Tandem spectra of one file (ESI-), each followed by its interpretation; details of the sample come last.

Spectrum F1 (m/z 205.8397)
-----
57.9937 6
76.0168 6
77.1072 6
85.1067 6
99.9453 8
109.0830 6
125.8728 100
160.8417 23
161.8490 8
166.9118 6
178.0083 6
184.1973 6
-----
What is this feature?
Likely inorganic or metal-containing ion. Elutes at 2.8 min. Energy setting: 35.

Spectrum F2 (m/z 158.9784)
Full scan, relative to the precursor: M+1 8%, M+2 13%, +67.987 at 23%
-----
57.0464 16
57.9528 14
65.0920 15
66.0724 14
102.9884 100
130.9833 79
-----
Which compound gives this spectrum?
Reads as magnesium adduct ion (MgC3H3O6-). This scan alone may not settle the call. Elutes at 2.8 min. Energy setting: 35.

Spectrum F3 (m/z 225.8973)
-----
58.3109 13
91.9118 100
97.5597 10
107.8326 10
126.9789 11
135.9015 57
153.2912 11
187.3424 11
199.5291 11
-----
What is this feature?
Likely inorganic or metal-containing ion. This scan alone may not settle the call. Elutes at 2.8 min. Energy setting: 35.

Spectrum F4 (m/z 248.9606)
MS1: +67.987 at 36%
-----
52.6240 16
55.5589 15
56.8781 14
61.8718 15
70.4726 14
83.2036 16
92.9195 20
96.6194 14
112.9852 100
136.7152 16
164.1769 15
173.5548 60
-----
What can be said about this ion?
Likely inorganic or metal-containing ion. This scan alone may not settle the call. Elutes at 2.9 min. Energy setting: 35.

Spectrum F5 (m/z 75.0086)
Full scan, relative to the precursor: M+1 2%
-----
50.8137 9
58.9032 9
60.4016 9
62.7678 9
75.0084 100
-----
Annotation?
Tentative composition C2H3O3-. This scan alone may not settle the call. Elutes at 2.9 min. Energy setting: 35.

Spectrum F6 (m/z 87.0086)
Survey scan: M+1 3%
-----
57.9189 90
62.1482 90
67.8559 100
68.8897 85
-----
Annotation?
The ion is C3H3O3-. Possibly formed in the source. Some main peaks are unassigned, so the spectrum may be mixed. Elutes at 2.9 min. Energy setting: 35.

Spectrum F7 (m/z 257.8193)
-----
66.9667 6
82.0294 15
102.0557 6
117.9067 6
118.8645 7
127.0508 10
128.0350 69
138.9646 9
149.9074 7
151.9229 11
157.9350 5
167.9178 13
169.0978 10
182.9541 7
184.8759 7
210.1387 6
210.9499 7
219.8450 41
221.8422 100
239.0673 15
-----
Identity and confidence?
Likely inorganic or metal-containing ion. The spectrum may be mixed. Elutes at 2.9 min. Energy setting: 35.

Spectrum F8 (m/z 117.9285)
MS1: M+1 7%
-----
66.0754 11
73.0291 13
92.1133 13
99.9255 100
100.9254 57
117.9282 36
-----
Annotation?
Likely inorganic or metal-containing ion. Elutes at 2.9 min. Energy setting: 35.

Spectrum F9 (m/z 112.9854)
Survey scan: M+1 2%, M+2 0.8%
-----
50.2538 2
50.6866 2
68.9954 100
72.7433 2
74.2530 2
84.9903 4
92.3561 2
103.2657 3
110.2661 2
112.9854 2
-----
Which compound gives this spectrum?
Likely Trifluoroacetic acid, O=C(O)C(F)(F)F (C2HF3O2, [M-H]-). Elutes at 2.9 min. Energy setting: 35.
Peak formulas, by exact mass: 68.9954 = CF3- | 84.9903 = CF3O- | 112.9854 = C2F3O2- precursor
Ranked candidates for C2HF3O2 [M-H]-: Trifluoroacetic acid, O=C(O)C(F)(F)F 0.81 | none of these 0.19

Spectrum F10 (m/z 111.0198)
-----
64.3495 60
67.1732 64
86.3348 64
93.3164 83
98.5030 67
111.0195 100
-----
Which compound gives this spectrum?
Tentative composition C4H3N2O2-. Possibly formed in the source. Some main peaks are unassigned, so the spectrum may be mixed. Elutes at 2.9 min. Energy setting: 35.

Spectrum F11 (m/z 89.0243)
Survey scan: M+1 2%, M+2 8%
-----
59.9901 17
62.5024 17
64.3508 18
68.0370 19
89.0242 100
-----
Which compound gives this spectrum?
Tentative composition C3H5O3-. Possibly formed in the source. Elutes at 2.9 min. Energy setting: 35.

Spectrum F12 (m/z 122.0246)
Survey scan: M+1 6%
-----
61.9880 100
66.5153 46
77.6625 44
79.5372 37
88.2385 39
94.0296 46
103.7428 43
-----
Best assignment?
Tentative composition C6H4NO2-. Some main peaks are unassigned, so the spectrum may be mixed. Elutes at 2.9 min. Energy setting: 35.

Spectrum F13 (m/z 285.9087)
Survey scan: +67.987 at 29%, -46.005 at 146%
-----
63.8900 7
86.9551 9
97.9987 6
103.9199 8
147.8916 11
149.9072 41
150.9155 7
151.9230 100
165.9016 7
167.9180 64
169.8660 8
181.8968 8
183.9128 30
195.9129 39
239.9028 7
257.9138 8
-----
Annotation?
Likely inorganic or metal-containing ion. Elutes at 2.9 min. Energy setting: 35.

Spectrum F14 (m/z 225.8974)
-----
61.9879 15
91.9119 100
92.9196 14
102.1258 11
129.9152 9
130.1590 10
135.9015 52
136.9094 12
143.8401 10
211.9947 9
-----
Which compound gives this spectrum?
Likely inorganic or metal-containing ion. Elutes at 2.9 min. Energy setting: 35.

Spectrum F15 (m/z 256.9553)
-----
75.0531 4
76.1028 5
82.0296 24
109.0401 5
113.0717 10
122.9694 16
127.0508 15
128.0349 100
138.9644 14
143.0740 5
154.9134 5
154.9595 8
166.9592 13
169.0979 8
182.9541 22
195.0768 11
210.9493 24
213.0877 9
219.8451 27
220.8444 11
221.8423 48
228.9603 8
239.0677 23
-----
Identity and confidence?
Likely inorganic or metal-containing ion. This scan alone may not settle the call. The spectrum may be mixed. Elutes at 2.9 min. Energy setting: 35.

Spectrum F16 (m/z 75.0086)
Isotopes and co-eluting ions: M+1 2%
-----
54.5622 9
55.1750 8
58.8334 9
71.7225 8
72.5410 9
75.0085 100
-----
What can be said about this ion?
The ion is C2H3O3-. This scan alone may not settle the call. Elutes at 3.0 min. Energy setting: 35.

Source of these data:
Source: Vibrio cholerae
MS platform: Thermo Fusion Orbitrap
Material: bacterial cells
Method: rp neg
Strain: N16961 background
Sample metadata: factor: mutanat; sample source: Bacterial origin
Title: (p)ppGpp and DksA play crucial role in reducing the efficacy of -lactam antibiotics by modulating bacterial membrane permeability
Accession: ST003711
